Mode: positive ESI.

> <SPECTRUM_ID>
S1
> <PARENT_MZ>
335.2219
[91.0546,65] = C7H7+;[93.0700,49] = C7H9+;[105.0697,48] = C8H9+;[117.0698,58] = C9H9+;[119.0861,32] = C9H11+;[128.0621,29] = C10H8+•
[129.0692,100] = C10H9+;[131.0851,76] = C10H11+;[141.0700,69] = C11H9+;[142.0758,33];[143.0853,71] = C11H11+;[145.1007,31] = C11H13+
[155.0850,82] = C12H11+;[157.1004,54] = C12H13+;[159.0809,22] = C11H11O+;[159.1162,30] = C12H15+;[167.0862,46] = C13H11+;[168.0911,26]
[169.1008,89] = C13H13+;[171.1174,41] = C13H15+;[181.1006,57] = C14H13+;[183.1166,67] = C14H15+;[185.0954,21];[185.1323,23] = C14H17+
[195.1164,35];[197.1331,21];[209.1331,27];[297.1843,39]
//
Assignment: C20H31O4+; most likely C20H30O4 as [M+H]+. No structure assigned. Observed at 5.3 min.
Ranked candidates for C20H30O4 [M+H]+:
  Prostaglandin J2, CCCCCC(O)C=CC1C(=O)C=CC1CC=CCCCC(=O)O: 0.16
  not listed: 0.84

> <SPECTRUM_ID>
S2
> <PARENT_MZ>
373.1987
[105.0309,1];[117.0680,2];[129.0707,3];[131.0831,2];[137.0564,2];[156.1004,2]
[163.0730,2];[181.0993,2];[188.0794,3];[191.0679,10] = C9H12NaO3+;[192.0742,5];[201.0885,2]
[202.0952,2];[204.1119,19];[205.1186,3];[206.1295,1];[229.1174,2];[241.1206,2]
[270.1194,1];[287.1250,2];[337.1789,5];[353.1718,14];[354.1745,3];[355.1883,86] = C20H28NaO4+
[356.1914,17];[357.1987,4];[371.1834,10];[373.1983,100] = C20H30NaO5+ (precursor)
//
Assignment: C20H30NaO5+; most likely C20H30O5 as [M+Na]+. No structure assigned. Observed at 5.1 min.

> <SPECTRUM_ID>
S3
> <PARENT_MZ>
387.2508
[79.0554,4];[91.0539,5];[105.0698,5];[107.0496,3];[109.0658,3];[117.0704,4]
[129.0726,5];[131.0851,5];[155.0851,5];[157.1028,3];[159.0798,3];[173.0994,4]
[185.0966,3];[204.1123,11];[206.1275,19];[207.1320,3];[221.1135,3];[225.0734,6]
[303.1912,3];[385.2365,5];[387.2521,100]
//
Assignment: Small ions: 155.0851 C12H11+, 131.0851 C10H11+, 117.0704 C9H9+, 107.0496 C7H7O+, 105.0698 C8H9+, 91.0539 C7H7+. No confident formula. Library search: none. Observed at 5.5 min.

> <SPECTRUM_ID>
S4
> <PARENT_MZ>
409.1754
[95.0881,3];[105.0685,2];[133.0677,2];[145.0989,3];[191.0678,27] = C9H12NaO3+;[192.0720,5]
[204.1111,7];[205.1171,3];[269.1141,8] = C11H22ClO5+;[287.1251,18] = C15H20NaO4+;[288.1302,4];[337.1765,17]
[338.1866,2];[355.1868,90];[356.1909,8];[357.1976,3];[371.1816,17];[372.1879,3]
[373.1981,100] = C20H30NaO5+;[374.2006,16];[375.2055,3];[389.2268,3];[391.1665,3];[393.1573,3]
[407.1564,4];[407.2028,3];[407.2463,6];[409.1751,19] = C20H31ClNaO5+ (precursor)
//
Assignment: C20H31ClNaO5+; most likely C20H31ClO5 as [M+Na]+. No structure assigned. Observed at 5.2 min.

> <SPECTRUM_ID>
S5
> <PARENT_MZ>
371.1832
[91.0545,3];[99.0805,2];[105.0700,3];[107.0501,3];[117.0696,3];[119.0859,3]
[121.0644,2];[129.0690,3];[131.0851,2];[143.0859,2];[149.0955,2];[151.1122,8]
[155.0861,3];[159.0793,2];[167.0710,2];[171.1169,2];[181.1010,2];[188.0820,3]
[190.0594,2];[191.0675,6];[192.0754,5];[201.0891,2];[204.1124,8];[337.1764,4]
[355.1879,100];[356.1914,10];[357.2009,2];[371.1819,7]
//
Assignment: Ion formula C20H28NaO5+; adduct and structure open. This scan alone may not settle the call. Observed at 5.1 min.

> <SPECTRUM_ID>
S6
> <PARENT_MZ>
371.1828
[91.0538,39] = C7H7+;[105.0695,60] = C8H9+;[107.0483,22] = C7H7O+;[117.0697,61] = C9H9+;[119.0859,26] = C9H11+;[121.0654,21] = C8H9O+
[123.0796,21] = C8H11O+;[129.0697,57] = C10H9+;[131.0859,58] = C10H11+;[133.0622,22] = C7H10NaO+;[141.0696,83] = C11H9+;[143.0849,69] = C11H11+
[145.1022,40] = C11H13+;[147.0808,26] = C10H11O+;[155.0855,51] = C12H11+;[157.1009,42] = C12H13+;[159.1170,24] = C12H15+;[167.0854,35] = C13H11+
[169.1003,71] = C13H13+;[171.1168,30] = C13H15+;[181.1007,57] = C14H13+;[183.1160,57] = C14H15+;[185.0963,23] = C13H13O+;[185.1331,28] = C14H17+
[195.1142,45];[353.1722,31] = C20H26NaO4+;[355.1847,32];[371.1831,100] = C20H28NaO5+ (precursor)
//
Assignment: Tentative composition C20H28NaO5+. Observed at 5.3 min.

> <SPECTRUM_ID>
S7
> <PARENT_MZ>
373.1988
[81.0335,3];[91.0545,3];[97.0655,2];[105.0713,3];[117.0704,3];[129.0697,4]
[131.0870,3];[133.0631,2];[145.1010,2];[155.0861,3];[156.1016,2];[157.1021,2]
[169.0999,2];[191.0683,14] = C9H12NaO3+;[192.0753,4];[204.1127,12];[205.1154,4];[206.1280,8]
[269.1149,6] = C15H18NaO3+;[287.1240,3];[337.1770,5];[339.1917,4];[355.1877,96] = C20H28NaO4+;[356.1920,15]
[357.2037,100];[358.2070,10];[371.1829,4];[373.1985,52] = C20H30NaO5+ (precursor)
//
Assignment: C20H30NaO5+; most likely C20H30O5 as [M+Na]+. No structure assigned. Observed at 5.2 min.

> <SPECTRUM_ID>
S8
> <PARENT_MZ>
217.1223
[91.0544,17] = C7H7+;[105.0704,5] = C8H9+;[115.0537,39] = C9H7+;[116.0608,10];[117.0698,100] = C9H9+;[118.0727,6]
[128.0624,31] = C10H8+•;[129.0700,83] = C10H9+;[130.0735,7];[131.0865,4];[141.0694,14] = C11H9+;[142.0768,26] = C11H10+•
[143.0854,21] = C11H11+;[145.0623,4];[153.0692,7] = C12H9+;[155.0861,17] = C12H11+;[156.0901,4];[157.1008,29] = C12H13+
[165.0703,13] = C13H9+;[166.0771,20] = C13H10+•;[167.0806,4];[169.1011,3];[171.0786,3];[171.1156,9]
[179.0834,2];[181.1016,16] = C14H13+;[182.1048,2];[199.1107,4]
//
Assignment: C14H17O2+; most likely C14H16O2 as [M+H]+. No structure assigned. Observed at 5.1 min.

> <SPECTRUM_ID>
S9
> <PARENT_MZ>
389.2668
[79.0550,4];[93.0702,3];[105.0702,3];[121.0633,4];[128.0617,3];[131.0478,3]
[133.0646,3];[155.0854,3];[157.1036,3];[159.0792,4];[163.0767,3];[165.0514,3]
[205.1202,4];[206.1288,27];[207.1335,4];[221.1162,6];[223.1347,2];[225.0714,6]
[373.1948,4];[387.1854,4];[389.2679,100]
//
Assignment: Small ions: 155.0854 C12H11+, 105.0702 C8H9+, 93.0702 C7H9+, 79.0550 C6H7+. No confident formula. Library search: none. Observed at 5.4 min.

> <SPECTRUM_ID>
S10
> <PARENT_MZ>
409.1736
[165.0528,8] = C7H10NaO3+;[187.0320,6] = C12H8Cl+;[189.0912,7] = C12H13O2+;[191.0650,9];[205.0822,9];[355.1869,22]
[356.1889,6];[371.1855,48];[372.1866,10];[373.1986,100] = C20H30NaO5+;[374.2007,28];[375.2094,16]
[407.1566,9];[407.2023,7];[407.2340,9];[409.1756,17] = C20H31ClNaO5+ (precursor)
//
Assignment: C20H31ClNaO5+; most likely C20H31ClO5 as [M+Na]+. No structure assigned. This scan alone may not settle the call. Observed at 5.5 min.

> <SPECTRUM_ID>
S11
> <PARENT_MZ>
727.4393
[191.0679,2];[339.1935,4];[340.1972,1];[355.1883,18] = C20H28NaO4+;[356.1923,8];[357.2036,31] = C20H30NaO4+
[358.2068,6];[359.2098,1];[371.1843,1];[373.1989,72] = C20H30NaO5+;[374.2021,32];[375.2140,100] = C20H32NaO5+
[376.2176,22];[377.2251,6]
//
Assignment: Tentative composition C40H64NaO10+. Observed at 5.1 min.

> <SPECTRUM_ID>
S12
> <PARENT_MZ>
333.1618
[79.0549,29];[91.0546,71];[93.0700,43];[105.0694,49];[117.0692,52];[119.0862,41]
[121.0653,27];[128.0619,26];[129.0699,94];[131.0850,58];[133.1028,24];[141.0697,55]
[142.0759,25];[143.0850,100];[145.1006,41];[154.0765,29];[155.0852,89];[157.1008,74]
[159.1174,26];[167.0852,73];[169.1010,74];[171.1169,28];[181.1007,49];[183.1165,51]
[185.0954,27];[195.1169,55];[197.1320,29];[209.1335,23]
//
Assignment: Possibly a dimer of the ion at 167.0852. Small ions: 171.1169 C13H15+, 169.1010 C13H13+, 159.1174 C12H15+, 157.1008 C12H13+, 155.0852 C12H11+, 145.1006 C11H13+, 143.0850 C11H11+, 141.0697 C11H9+, 131.0850 C10H11+, 129.0699 C10H9+, 121.0653 C8H9O+, 119.0862 C9H11+, 117.0692 C9H9+, 105.0694 C8H9+, 93.0700 C7H9+, 91.0546 C7H7+, 79.0549 C6H7+. Tentative formulas, best first: C20H26ClO2+ (score 0.37, explains 96%). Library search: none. Observed at 5.3 min.

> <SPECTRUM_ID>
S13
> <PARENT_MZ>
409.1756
[80.0236,3];[105.0708,5] = C8H9+;[123.0405,3];[123.0803,2];[131.0858,3];[133.0640,2]
[151.0745,4];[191.0670,18] = C9H12NaO3+;[192.0744,5];[204.1119,4];[205.1186,3];[267.1355,2]
[269.1148,38] = C11H22ClO5+;[270.1209,4];[285.1456,4];[287.1250,31] = C15H20NaO4+;[288.1298,7];[337.1783,13]
[338.1836,3];[355.1878,100];[356.1904,19];[357.1905,4];[371.1786,3];[373.1979,70] = C20H30NaO5+
[374.2031,15];[391.1671,7];[407.2388,10];[409.1741,19] = C20H31ClNaO5+ (precursor)
//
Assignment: C20H31ClNaO5+; most likely C20H31ClO5 as [M+Na]+. No structure assigned. Observed at 5.3 min.

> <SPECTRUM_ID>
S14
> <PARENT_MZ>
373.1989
[105.0307,1];[117.0697,2];[119.0459,2];[138.0300,1];[155.0829,1];[188.0817,2]
[191.0674,6] = C9H12NaO3+;[192.0749,5];[201.0889,3];[204.1121,6];[205.1151,2];[229.1203,2]
[241.1200,2];[245.1121,2];[259.1299,2];[269.1129,1];[271.1297,2];[337.1770,4]
[355.1876,100] = C20H28NaO4+;[356.1902,19];[357.2002,6];[371.1820,3];[373.1989,69] = C20H30NaO5+ (precursor)
//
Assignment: C20H30NaO5+; most likely C20H30O5 as [M+Na]+. No structure assigned. Observed at 5.1 min.

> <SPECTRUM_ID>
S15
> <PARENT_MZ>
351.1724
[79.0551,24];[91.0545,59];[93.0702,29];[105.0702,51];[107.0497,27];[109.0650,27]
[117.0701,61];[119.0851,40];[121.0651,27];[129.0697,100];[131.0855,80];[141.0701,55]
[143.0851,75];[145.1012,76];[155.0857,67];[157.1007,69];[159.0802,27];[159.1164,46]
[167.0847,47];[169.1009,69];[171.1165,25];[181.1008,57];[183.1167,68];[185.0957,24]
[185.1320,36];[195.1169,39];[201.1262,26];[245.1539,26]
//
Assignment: Small ions: 171.1165 C13H15+, 169.1009 C13H13+, 159.1164 C12H15+, 157.1007 C12H13+, 155.0857 C12H11+, 145.1012 C11H13+, 143.0851 C11H11+, 141.0701 C11H9+, 131.0855 C10H11+, 129.0697 C10H9+, 121.0651 C8H9O+, 119.0851 C9H11+, 117.0701 C9H9+, 109.0650 C7H9O+, 107.0497 C7H7O+, 105.0702 C8H9+, 93.0702 C7H9+, 91.0545 C7H7+. Tentative formulas, best first: C19H28O4P+ (score 0.23, explains 100%). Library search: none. Observed at 5.2 min.

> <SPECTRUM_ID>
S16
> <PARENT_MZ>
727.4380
[191.0678,1];[355.1883,8] = C20H28NaO4+;[356.1924,2];[357.2039,24] = C20H30NaO4+;[358.2074,6];[371.1844,1]
[372.1876,1];[373.1987,40] = C20H30NaO5+;[374.2023,10];[375.2144,100] = C20H32NaO5+;[376.2179,23];[377.2220,4]
[397.1935,1]
//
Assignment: Tentative composition C40H64NaO10+. Observed at 5.3 min.

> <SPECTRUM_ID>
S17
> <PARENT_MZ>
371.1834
[81.0703,14] = C6H9+;[91.0559,22];[105.0707,22] = C8H9+;[107.0487,15] = C7H7O+;[109.0998,13];[117.0699,19] = C9H9+
[119.0841,18];[129.0704,23] = C10H9+;[131.0862,38] = C10H11+;[133.0634,22] = C7H10NaO+;[135.0794,13];[143.0862,15] = C11H11+
[145.1002,18] = C11H13+;[147.0806,14] = C10H11O+;[155.0858,24] = C12H11+;[159.0813,14] = C11H11O+;[159.1163,13] = C12H15+;[167.0815,26]
[169.0988,19];[181.0973,18];[191.0653,36];[205.1199,18] = C11H18NaO2+;[217.1225,15] = C14H17O2+;[353.1753,14]
[355.1886,42];[357.2048,62];[369.1694,16];[371.1834,100] = C20H28NaO5+ (precursor)
//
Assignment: Tentative composition C20H28NaO5+. Observed at 5.5 min.

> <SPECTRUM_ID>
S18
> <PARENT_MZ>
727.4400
[191.0676,2];[339.1933,4];[357.2042,29] = C20H30NaO4+;[358.2075,6];[373.1983,1];[375.2145,100] = C20H32NaO5+
[376.2182,23];[377.2205,3]
//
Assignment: Tentative composition C40H64NaO10+. Observed at 5.0 min.

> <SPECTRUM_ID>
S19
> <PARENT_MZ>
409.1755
[105.0698,5] = C8H9+;[131.0859,2];[145.1021,4];[184.0751,3];[185.0967,2];[187.1130,3]
[191.0677,22] = C9H12NaO3+;[192.0724,5];[204.1109,9];[205.1220,3];[269.1130,6];[285.1108,3]
[287.1261,12] = C15H20NaO4+;[337.1775,27];[338.1777,2];[355.1880,100];[356.1926,19];[357.1933,3]
[371.1253,3];[371.1849,15];[372.1873,3];[373.1992,63] = C20H30NaO5+;[374.2058,7];[375.2080,2]
[391.1628,8] = C20H29ClNaO4+;[407.1604,5];[407.2351,5];[409.1754,21] = C20H31ClNaO5+ (precursor)
//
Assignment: C20H31ClNaO5+; most likely C20H31ClO5 as [M+Na]+. No structure assigned. Observed at 5.2 min.

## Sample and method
Species: Halymenia
MS platform: maXis
Preparation in this study: 50% methanol/water extracts of dried seaweed; LC-MS/MS on a Bruker maXis qTOF.
Material: seaweed thallus
Extract: 50% methanol/water
Data set: Macroalgae samples from Kona, HI
